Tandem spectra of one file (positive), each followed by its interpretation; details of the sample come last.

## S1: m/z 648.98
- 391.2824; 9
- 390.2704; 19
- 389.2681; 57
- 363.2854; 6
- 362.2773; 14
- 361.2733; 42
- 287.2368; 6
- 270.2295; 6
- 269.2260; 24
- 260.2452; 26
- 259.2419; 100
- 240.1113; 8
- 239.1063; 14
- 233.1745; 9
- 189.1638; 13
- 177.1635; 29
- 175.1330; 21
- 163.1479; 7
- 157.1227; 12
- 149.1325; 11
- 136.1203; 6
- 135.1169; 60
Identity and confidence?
Small ions: 157.1227 C9H17O2+, 135.1169 C10H15+. RT 57.2 min.

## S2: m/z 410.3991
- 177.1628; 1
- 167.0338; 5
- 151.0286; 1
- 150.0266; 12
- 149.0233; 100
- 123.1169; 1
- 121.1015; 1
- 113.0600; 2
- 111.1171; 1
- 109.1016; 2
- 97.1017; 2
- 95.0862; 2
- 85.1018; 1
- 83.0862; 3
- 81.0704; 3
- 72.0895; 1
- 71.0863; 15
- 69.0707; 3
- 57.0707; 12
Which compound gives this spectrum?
Small ions: 71.0863 C5H11+, 57.0707 C4H9+. RT 57.2 min.

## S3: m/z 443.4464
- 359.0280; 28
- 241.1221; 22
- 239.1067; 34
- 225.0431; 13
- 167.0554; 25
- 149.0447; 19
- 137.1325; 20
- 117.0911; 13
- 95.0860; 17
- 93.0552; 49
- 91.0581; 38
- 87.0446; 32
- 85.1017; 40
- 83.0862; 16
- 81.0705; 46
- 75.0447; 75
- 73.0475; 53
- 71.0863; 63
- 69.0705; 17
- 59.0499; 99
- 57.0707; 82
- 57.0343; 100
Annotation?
Small ions: 137.1325 C10H17+, 117.0911 C6H13O2+, 95.0860 C7H11+, 93.0552 C3H9O3+, 87.0446 C4H7O2+, 85.1017 C6H13+, 83.0862 C6H11+, 81.0705 C6H9+, 75.0447 C3H7O2+, 71.0863 C5H11+, 69.0705 C5H9+, 59.0499 C3H7O+, 57.0707 C4H9+, 57.0343 C3H5O+. RT 57.2 min.

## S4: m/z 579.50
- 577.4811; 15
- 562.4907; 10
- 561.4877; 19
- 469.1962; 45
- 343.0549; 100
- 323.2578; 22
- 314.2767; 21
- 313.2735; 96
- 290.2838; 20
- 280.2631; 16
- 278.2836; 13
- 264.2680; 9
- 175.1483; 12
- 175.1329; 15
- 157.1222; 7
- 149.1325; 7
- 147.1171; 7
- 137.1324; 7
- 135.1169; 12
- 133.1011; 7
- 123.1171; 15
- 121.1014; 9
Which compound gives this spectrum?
Small ions: 147.1171 C11H15+, 135.1169 C10H15+, 123.1171 C9H15+, 121.1014 C9H13+. RT 57.2 min.

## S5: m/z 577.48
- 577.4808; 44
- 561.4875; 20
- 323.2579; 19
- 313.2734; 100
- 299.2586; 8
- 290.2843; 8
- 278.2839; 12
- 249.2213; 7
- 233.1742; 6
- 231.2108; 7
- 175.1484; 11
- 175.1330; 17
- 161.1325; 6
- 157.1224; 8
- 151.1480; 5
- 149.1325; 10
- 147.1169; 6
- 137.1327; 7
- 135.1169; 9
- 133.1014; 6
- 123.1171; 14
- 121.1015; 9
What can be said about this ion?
Small ions: 147.1169 C11H15+, 137.1327 C10H17+, 135.1169 C10H15+, 123.1171 C9H15+, 121.1015 C9H13+. RT 57.3 min.

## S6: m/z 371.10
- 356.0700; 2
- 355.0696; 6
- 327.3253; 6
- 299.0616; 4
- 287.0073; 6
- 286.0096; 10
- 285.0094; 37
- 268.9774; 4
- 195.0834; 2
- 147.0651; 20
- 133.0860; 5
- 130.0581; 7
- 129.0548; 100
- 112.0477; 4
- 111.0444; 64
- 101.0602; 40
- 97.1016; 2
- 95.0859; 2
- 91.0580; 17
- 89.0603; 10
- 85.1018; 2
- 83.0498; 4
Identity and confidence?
Small ions: 129.0548 C6H9O3+, 111.0444 C6H7O2+, 101.0602 C5H9O2+, 89.0603 C4H9O2+. RT 57.3 min.

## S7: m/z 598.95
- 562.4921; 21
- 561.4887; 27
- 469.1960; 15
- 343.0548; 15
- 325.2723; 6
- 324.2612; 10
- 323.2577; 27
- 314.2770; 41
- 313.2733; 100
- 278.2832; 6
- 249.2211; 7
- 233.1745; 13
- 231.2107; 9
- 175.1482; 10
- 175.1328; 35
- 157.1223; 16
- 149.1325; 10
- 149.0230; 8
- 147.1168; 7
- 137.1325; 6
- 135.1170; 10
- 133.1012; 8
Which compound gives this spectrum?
Small ions: 137.1325 C10H17+, 135.1170 C10H15+. RT 57.3 min.

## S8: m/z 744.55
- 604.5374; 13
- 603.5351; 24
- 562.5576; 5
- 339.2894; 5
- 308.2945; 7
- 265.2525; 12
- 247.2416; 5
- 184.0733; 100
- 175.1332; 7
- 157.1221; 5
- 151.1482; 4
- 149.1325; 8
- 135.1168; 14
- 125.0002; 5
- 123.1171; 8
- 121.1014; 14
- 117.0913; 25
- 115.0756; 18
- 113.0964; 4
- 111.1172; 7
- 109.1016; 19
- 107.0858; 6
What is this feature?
Small ions: 149.1325 C11H17+, 135.1168 C10H15+, 123.1171 C9H15+, 121.1014 C9H13+, 117.0913 C6H13O2+, 115.0756 C6H11O2+, 111.1172 C8H15+, 109.1016 C8H13+, 107.0858 C8H11+. RT 57.3 min.

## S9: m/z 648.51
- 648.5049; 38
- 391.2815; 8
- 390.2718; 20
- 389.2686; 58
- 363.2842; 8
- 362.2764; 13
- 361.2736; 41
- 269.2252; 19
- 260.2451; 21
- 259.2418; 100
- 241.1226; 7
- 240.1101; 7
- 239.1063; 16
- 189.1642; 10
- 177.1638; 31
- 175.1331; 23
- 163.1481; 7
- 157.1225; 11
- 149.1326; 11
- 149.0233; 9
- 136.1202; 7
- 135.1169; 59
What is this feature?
Small ions: 149.1326 C11H17+, 135.1169 C10H15+. RT 57.3 min.

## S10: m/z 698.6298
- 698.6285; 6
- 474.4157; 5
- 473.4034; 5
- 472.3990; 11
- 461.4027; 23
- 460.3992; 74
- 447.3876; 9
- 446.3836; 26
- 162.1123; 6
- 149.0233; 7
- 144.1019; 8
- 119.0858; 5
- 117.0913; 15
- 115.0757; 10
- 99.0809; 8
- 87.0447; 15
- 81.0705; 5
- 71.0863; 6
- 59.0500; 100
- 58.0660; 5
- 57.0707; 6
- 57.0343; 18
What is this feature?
Small ions: 117.0913 C6H13O2+, 115.0757 C6H11O2+, 99.0809 C6H11O+, 87.0447 C4H7O2+, 71.0863 C5H11+, 59.0500 C3H7O+, 58.0660 C3H8N+, 57.0707 C4H9+, 57.0343 C3H5O+. RT 57.3 min.

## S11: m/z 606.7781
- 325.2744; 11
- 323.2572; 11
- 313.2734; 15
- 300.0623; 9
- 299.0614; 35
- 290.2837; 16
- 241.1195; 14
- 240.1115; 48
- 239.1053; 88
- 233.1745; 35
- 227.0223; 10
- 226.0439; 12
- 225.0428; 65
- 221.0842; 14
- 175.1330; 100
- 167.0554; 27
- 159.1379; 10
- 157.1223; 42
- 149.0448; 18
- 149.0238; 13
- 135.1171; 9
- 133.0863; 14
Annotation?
Small ions: 135.1171 C10H15+. RT 57.3 min.

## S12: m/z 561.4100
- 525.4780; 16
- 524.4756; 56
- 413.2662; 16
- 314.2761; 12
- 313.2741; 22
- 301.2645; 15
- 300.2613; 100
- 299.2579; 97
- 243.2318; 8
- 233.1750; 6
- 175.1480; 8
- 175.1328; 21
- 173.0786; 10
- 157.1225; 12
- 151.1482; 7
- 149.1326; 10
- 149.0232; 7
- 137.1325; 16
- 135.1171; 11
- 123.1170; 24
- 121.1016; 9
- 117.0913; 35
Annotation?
Small ions: 151.1482 C11H19+, 149.1326 C11H17+, 137.1325 C10H17+, 135.1171 C10H15+, 123.1170 C9H15+, 121.1016 C9H13+, 117.0913 C6H13O2+. RT 57.3 min.

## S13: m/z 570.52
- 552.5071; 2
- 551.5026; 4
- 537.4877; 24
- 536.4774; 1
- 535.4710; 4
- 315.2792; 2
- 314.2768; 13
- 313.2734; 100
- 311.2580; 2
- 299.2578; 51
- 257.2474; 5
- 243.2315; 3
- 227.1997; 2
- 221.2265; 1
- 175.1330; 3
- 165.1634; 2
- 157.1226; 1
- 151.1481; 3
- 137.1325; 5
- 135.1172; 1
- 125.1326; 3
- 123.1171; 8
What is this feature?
Small ions: 137.1325 C10H17+, 123.1171 C9H15+. RT 57.3 min.

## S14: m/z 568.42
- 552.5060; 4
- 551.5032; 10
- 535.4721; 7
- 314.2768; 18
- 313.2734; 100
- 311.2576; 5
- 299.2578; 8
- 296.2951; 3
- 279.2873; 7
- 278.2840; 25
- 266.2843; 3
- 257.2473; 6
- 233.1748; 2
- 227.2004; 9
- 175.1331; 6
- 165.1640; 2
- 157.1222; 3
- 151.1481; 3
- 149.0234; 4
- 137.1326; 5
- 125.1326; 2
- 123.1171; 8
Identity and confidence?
Small ions: 137.1326 C10H17+, 123.1171 C9H15+. RT 57.3 min.

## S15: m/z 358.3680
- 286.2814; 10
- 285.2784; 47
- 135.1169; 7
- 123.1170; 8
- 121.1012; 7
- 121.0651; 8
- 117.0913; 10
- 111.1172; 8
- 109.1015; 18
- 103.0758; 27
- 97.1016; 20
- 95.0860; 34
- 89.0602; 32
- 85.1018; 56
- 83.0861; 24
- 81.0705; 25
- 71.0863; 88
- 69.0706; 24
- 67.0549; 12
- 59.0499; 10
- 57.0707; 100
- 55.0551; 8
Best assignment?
Small ions: 135.1169 C10H15+, 123.1170 C9H15+, 121.1012 C9H13+, 121.0651 C8H9O+, 117.0913 C6H13O2+, 111.1172 C8H15+, 109.1015 C8H13+, 103.0758 C5H11O2+, 97.1016 C7H13+, 95.0860 C7H11+, 89.0602 C4H9O2+, 85.1018 C6H13+, 83.0861 C6H11+, 81.0705 C6H9+, 71.0863 C5H11+, 69.0706 C5H9+, 67.0549 C5H7+, 59.0499 C3H7O+, 57.0707 C4H9+. RT 57.3 min.

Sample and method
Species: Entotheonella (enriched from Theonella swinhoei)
MS platform: Q Exactive
Title: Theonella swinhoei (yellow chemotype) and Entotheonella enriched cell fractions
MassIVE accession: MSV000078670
